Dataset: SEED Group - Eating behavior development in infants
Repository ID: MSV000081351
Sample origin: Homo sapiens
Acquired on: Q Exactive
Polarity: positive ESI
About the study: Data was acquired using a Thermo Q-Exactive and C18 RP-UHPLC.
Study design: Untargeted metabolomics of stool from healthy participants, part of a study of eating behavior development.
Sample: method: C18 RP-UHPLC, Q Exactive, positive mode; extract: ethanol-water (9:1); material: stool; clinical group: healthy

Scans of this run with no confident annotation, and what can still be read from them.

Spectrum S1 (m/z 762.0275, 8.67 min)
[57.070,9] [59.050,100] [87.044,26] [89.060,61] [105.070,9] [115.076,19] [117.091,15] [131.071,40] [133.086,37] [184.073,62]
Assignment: Fragments with one fitting formula: 133.086 C6H13O3+, 131.071 C6H11O3+, 117.091 C6H13O2+, 115.076 C6H11O2+, 105.070 C8H9+, 89.060 C4H9O2+, 87.044 C4H7O2+, 59.050 C3H7O+, 57.070 C4H9+.

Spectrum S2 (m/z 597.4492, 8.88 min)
[301.213,2](C18H30NaO2+) [319.224,55](C18H32NaO3+) [320.228,4] [597.449,100](C36H62NaO5+ precursor)
Assignment: Tentative composition C36H62NaO5+. Confidence 0.64.
Ranked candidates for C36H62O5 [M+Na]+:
CCC=CCC=CCC(O)CCCCCCCCC(=O)OC(CC=CCC=CCC)CCCCCCCCC(=O)O, p=0.10
CCC=CCCC(O)CC=CCCCCCCCC(=O)OC(CC=CCCCCCCCC(=O)O)CCC=CCC, p=0.05
other, p=0.85

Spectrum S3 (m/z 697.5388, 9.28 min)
[57.034,25](C3H5O+) [59.050,100](C3H7O+) [89.060,25] [117.091,21](C6H13O2+) [133.086,8] [264.268,10] [311.294,9](C20H39O2+) [323.254,22](C18H36NaO3+) [397.271,20](C24H38NaO3+) [697.537,24](C42H74NaO6+ precursor)
Assignment: Tentative composition C42H74NaO6+. This ion alone may not settle the call. Confidence 0.60.

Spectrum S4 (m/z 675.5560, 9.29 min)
[57.034,16](C3H5O+) [57.070,5](C4H9+) [59.050,100](C3H7O+) [73.065,8](C4H9O+) [89.060,5] [115.075,9](C6H11O2+) [117.091,14](C6H13O2+) [173.154,11](C10H21O2+) [175.133,9](C9H19O3+) [357.280,34](C24H37O2+)
Assignment: Tentative composition C42H75O6+. This scan alone may not settle the call. Confidence 0.69.

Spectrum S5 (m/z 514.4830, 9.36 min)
[60.045,15](C2H6NO+) [83.086,9](C6H11+) [95.086,18](C7H11+) [224.237,42](C15H30N+) [242.247,42](C15H32NO+) [270.279,7](C17H36NO+) [272.259,9](C16H34NO2+) [478.459,15](C31H60NO2+) [496.472,100](C31H62NO3+) [497.473,17]
Assignment: Tentatively the lipid Cer 31:0;O3 (C31H63NO4, [M+H]+). Confidence 0.65.
